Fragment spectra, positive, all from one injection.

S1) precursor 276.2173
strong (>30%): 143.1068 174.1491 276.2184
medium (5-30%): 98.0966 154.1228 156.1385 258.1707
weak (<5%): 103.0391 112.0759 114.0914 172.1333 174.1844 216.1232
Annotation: Ion formula probably C14H30NO4+. Retention time: 3.5 min.
Annotated peaks: 98.0966: C6H12N+; 103.0391: C4H7O3+; 112.0759: C6H10NO+; 114.0914: C6H12NO+; 143.1068: C8H15O2+; 156.1385: C9H18NO+; 172.1333: C9H18NO2+; 174.1491: C9H20NO2+; 276.2184: precursor

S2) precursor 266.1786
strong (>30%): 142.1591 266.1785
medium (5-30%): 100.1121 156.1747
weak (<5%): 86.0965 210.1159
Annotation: C12H28NO3S+; most likely C12H27NO3S as [M+H]+. No structure assigned. Retention time: 3.5 min.
Annotated peaks: 86.0965: C5H12N+; 100.1121: C6H14N+; 142.1591: C9H20N+; 156.1747: C10H22N+; 210.1159: C8H20NO3S+ (loss of C4H8); 266.1785: precursor

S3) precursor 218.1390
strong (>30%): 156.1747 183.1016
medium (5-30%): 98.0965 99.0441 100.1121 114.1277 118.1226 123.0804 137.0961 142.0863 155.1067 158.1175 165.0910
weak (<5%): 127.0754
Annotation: C10H20NO4+; most likely C10H16O4 as [M+NH4]+. No structure assigned. Retention time: 3.5 min.
Ranked candidates for C10H16O4 [M+NH4]+: 6,9-dioxo-decanoic acid, CC(=O)CCC(=O)CCCCC(=O)O 0.11; none of these 0.89
Annotated peaks: 99.0441: C5H7O2+; 127.0754: C7H11O2+ (loss of C3H9NO2); 137.0961: C9H13O+ (loss of CH7NO3); 155.1067: C9H15O2+ (loss of CH5NO2); 158.1175: C8H16NO2+ (loss of C2H4O2); 165.0910: C10H13O2+ (loss of 2 H2O + NH3); 183.1016: C10H15O3+ (loss of H2O + NH3)

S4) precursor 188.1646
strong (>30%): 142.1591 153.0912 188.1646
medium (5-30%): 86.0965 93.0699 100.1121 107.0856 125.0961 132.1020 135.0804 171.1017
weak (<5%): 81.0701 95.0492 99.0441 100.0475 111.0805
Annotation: C10H22NO2+; most likely C10H21NO2 as [M+H]+. No structure assigned. Retention time: 3.5 min.
Ranked candidates for C10H21NO2 [M+H]+: 2-(dibutylamino)acetic acid, CCCCN(CCCC)CC(=O)O 0.26; none of these 0.74
Annotated peaks: 81.0701: C6H9+; 86.0965: C5H12N+; 93.0699: C7H9+ (loss of C3H13NO2); 95.0492: C6H7O+ (loss of C4H15NO); 99.0441: C5H7O2+ (loss of C5H15N); 100.1121: C6H14N+ (loss of C4H8O2); 107.0856: C8H11+ (loss of C2H11NO2); 111.0805: C7H11O+ (loss of C3H11NO); 125.0961: C8H13O+ (loss of C2H9NO); 132.1020: C6H14NO2+ (loss of C4H8); 142.1591: C9H20N+ (loss of CH2O2); 188.1646: precursor

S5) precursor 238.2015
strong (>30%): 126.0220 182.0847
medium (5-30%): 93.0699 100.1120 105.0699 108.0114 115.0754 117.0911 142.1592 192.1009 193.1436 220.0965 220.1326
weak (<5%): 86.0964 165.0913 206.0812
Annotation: Ion formula probably C11H28NO4+. A better scan would help confirm this. Retention time: 3.5 min.

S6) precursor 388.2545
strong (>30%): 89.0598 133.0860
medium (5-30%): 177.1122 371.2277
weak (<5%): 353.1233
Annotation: [M+NH4]+ of C16H34O9, probably Octaethylene glycol, OCCOCCOCCOCCOCCOCCOCCOCCO. Likely class: Organooxygen compounds. Retention time: 3.6 min.
Ranked candidates for C16H34O9 [M+NH4]+: Octaethylene glycol, OCCOCCOCCOCCOCCOCCOCCOCCO 0.90; none of these 0.10
Annotated peaks: 89.0598: C4H9O2+ (*CCOCCO); 133.0860: C6H13O3+ (*CCOCCOCCO); 177.1122: C8H17O4+ (*CCOCCOCCOCCO); 371.2277: C16H35O9+ (loss of NH3)

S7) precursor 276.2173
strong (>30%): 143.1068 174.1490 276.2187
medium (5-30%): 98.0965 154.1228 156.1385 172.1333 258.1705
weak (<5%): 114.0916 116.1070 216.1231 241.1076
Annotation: Ion formula probably C14H30NO4+. Retention time: 3.6 min.
Annotated peaks: 98.0965: C6H12N+; 114.0916: C6H12NO+; 116.1070: C6H14NO+; 143.1068: C8H15O2+; 156.1385: C9H18NO+; 172.1333: C9H18NO2+; 174.1490: C9H20NO2+; 276.2187: precursor

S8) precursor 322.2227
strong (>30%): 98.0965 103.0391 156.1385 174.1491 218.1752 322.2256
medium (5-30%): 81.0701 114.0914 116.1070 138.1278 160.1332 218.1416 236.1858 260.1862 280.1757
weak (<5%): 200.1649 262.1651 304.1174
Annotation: Neutral losses: C3H6 to 280.1757. Candidate ion formulas, none certain: C15H32NO6+ 0.80. Assuming C15H32NO6+: peaks explained: 280.1757 C12H26NO6+, 262.1651 C12H24NO5+, 260.1862 C13H26NO4+, 236.1858 C11H26NO4+, 218.1752 C11H24NO3+, 200.1649 C11H22NO2+, 174.1491 C9H20NO2+, 160.1332 C8H18NO2+, 156.1385 C9H18NO+, 103.0391 C4H7O3+, 81.0701 C6H9+. Retention time: 3.7 min.

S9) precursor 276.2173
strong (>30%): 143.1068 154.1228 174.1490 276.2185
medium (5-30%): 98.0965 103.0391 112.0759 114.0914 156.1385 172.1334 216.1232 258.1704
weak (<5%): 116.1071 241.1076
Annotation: Ion formula probably C14H30NO4+. A better scan would help confirm this. Retention time: 3.7 min.
Annotated peaks: 98.0965: C6H12N+; 103.0391: C4H7O3+; 112.0759: C6H10NO+; 114.0914: C6H12NO+; 116.1071: C6H14NO+; 143.1068: C8H15O2+; 156.1385: C9H18NO+; 172.1334: C9H18NO2+; 174.1490: C9H20NO2+; 276.2185: precursor

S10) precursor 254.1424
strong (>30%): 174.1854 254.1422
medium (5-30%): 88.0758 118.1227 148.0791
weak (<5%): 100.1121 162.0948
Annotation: Ion formula probably C10H24NO4S+. Retention time: 3.7 min.
Ranked candidates for C10H23NO4S [M+H]+: 2-(dibutylamino)ethyl hydrogen sulfate, CCCCN(CCCC)CCOS(=O)(=O)O (in silico) 0.14; none of these 0.86
Annotated peaks: 88.0758: C4H10NO+; 100.1121: C6H14N+; 118.1227: C6H16NO+; 148.0791: C6H14NOS+; 162.0948: C7H16NOS+ (loss of C3H8O3); 174.1854: C10H24NO+ (loss of SO3); 254.1422: precursor

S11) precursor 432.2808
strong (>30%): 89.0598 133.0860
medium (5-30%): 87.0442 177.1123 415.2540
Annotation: [M+NH4]+ of C18H38O10, probably Nonaethylene glycol, OCCOCCOCCOCCOCCOCCOCCOCCOCCO. Retention time: 3.7 min.
Ranked candidates for C18H38O10 [M+NH4]+: Nonaethylene glycol, OCCOCCOCCOCCOCCOCCOCCOCCOCCO 0.88; none of these 0.12
Annotated peaks: 87.0442: C4H7O2+; 89.0598: C4H9O2+ (*CCOCCO); 133.0860: C6H13O3+ (*CCOCCOCCO); 177.1123: C8H17O4+ (*CCOCCOCCOCCO); 415.2540: C18H39O10+ (loss of NH3)

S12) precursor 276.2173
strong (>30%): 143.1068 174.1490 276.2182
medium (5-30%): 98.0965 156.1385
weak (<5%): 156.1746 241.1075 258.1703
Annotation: Ion formula probably C14H30NO4+. Retention time: 3.8 min.
Annotated peaks: 98.0965: C6H12N+; 143.1068: C8H15O2+; 156.1385: C9H18NO+; 156.1746: C10H22N+; 174.1490: C9H20NO2+; 276.2182: precursor

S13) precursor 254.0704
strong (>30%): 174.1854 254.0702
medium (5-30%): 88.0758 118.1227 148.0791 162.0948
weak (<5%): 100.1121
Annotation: Fragments with one fitting formula: 118.1227 C6H16NO+, 88.0758 C4H10NO+. Retention time: 3.8 min.

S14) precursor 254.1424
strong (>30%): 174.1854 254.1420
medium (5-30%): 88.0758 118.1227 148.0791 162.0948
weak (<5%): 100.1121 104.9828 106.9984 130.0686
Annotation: Neutral losses: SO3 to 174.1854. Candidate ion formulas, none certain: C10H24NO4S+ 0.87. Assuming C10H24NO4S+: fragment formulas: 174.1854 C10H24NO+, 162.0948 C7H16NOS+, 148.0791 C6H14NOS+, 130.0686 C6H12NS+, 118.1227 C6H16NO+, 100.1121 C6H14N+, 88.0758 C4H10NO+. Retention time: 3.8 min.

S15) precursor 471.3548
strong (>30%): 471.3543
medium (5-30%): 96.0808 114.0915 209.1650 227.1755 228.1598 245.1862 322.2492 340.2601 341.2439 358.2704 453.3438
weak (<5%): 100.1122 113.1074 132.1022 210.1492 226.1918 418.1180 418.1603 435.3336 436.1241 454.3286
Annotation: Tentatively NCCCCCC(=O)NCCCCCC(=O)NCCCCCC(=O)NCCCCCC(=O)O (C24H46N4O5, [M+H]+). Retention time: 3.8 min.
Ranked candidates for C24H46N4O5 [M+H]+: NCCCCCC(=O)NCCCCCC(=O)NCCCCCC(=O)NCCCCCC(=O)O 0.59; none of these 0.41
Annotated peaks: 96.0808: C6H10N+; 100.1122: C6H14N+; 113.1074: C6H13N2+; 114.0915: C6H12NO+; 132.1022: C6H14NO2+; 209.1650: C12H21N2O+; 210.1492: C12H20NO2+; 226.1918: C12H24N3O+; 227.1755: C12H23N2O2+; 228.1598: C12H22NO3+; 245.1862: C12H25N2O3+; 322.2492: C18H32N3O2+; 340.2601: C18H34N3O3+; 341.2439: C18H33N2O4+; 358.2704: C18H36N3O4+; 435.3336: C24H43N4O3+ (loss of 2 H2O); 453.3438: C24H45N4O4+ (loss of H2O); 454.3286: C24H44N3O5+ (loss of NH3); 471.3543: precursor

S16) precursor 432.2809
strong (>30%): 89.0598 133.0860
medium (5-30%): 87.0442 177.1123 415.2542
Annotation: [M+NH4]+ of C18H38O10, probably Nonaethylene glycol, OCCOCCOCCOCCOCCOCCOCCOCCOCCO. Retention time: 3.8 min.
Ranked candidates for C18H38O10 [M+NH4]+: Nonaethylene glycol, OCCOCCOCCOCCOCCOCCOCCOCCOCCO 0.88; none of these 0.12
Annotated peaks: 87.0442: C4H7O2+; 89.0598: C4H9O2+ (*CCOCCO); 133.0860: C6H13O3+ (*CCOCCOCCO); 177.1123: C8H17O4+ (*CCOCCOCCOCCO); 415.2542: C18H39O10+ (loss of NH3)

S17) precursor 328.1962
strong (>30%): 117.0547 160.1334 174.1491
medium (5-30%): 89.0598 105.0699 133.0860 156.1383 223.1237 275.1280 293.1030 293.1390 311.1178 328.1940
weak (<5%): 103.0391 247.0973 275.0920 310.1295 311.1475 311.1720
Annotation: Ion formula probably C13H30NO8+. A better scan would help confirm this. Retention time: 3.8 min.
Annotated peaks: 89.0598: C4H9O2+; 103.0391: C4H7O3+; 105.0699: C8H9+; 117.0547: C5H9O3+; 133.0860: C6H13O3+; 156.1383: C9H18NO+; 160.1334: C8H18NO2+; 174.1491: C9H20NO2+; 328.1940: precursor

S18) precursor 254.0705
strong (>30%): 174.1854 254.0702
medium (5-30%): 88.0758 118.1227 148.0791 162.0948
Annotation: Fragments with one fitting formula: 118.1227 C6H16NO+, 88.0758 C4H10NO+. Retention time: 3.9 min.

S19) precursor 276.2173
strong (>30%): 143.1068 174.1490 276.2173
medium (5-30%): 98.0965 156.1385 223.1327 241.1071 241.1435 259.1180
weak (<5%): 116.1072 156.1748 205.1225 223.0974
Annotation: Ion formula probably C14H30NO4+. Retention time: 3.9 min.
Annotated peaks: 98.0965: C6H12N+; 116.1072: C6H14NO+; 143.1068: C8H15O2+; 156.1385: C9H18NO+; 156.1748: C10H22N+; 174.1490: C9H20NO2+; 276.2173: precursor

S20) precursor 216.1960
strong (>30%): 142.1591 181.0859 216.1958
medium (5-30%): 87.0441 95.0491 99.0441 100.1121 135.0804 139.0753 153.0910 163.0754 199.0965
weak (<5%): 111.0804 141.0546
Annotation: Ion formula probably C12H26NO2+. Retention time: 3.9 min.

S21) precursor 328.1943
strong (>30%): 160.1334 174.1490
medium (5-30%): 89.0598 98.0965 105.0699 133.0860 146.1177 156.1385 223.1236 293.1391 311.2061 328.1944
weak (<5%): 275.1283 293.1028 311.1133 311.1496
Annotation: Candidate ion formulas, none certain: C17H30NO3S+ 0.64. If right, neutral C17H29NO3S, [M+H]+. Assuming C17H30NO3S+: main product ions: 174.1490 C9H20NO2+, 160.1334 C8H18NO2+, 156.1385 C9H18NO+, 146.1177 C7H16NO2+, 105.0699 C8H9+, 98.0965 C6H12N+. Retention time: 4.0 min.

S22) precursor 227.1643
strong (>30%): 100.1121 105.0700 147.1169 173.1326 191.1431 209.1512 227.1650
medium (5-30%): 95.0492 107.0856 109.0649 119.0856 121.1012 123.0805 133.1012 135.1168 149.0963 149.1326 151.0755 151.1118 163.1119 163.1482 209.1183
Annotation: C13H23O3+; most likely C13H22O3 as [M+H]+. No structure assigned. Retention time: 4.0 min.
Annotated peaks: 95.0492: C6H7O+; 105.0700: C8H9+; 107.0856: C8H11+; 109.0649: C7H9O+; 119.0856: C9H11+; 133.1012: C10H13+ (loss of C3H10O3); 135.1168: C10H15+ (loss of C3H8O3); 147.1169: C11H15+ (loss of C2H8O3); 149.0963: C10H13O+ (loss of C3H10O2); 149.1326: C11H17+ (loss of C2H6O3); 151.1118: C10H15O+ (loss of C3H8O2); 163.1119: C11H15O+ (loss of C2H8O2); 163.1482: C12H19+ (loss of CH2O2 + H2O); 173.1326: C13H17+ (loss of 3 H2O); 191.1431: C13H19O+ (loss of 2 H2O); 227.1650: precursor

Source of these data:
Source given for the study: environmental samples
MS platform: Q Exactive
Study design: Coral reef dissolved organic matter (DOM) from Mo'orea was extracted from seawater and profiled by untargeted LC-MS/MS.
Setting: coral reef, Mo'orea
Method: Q Exactive LC-MS/MS, PPL extract
Material: seawater DOM (PPL extract)
Study: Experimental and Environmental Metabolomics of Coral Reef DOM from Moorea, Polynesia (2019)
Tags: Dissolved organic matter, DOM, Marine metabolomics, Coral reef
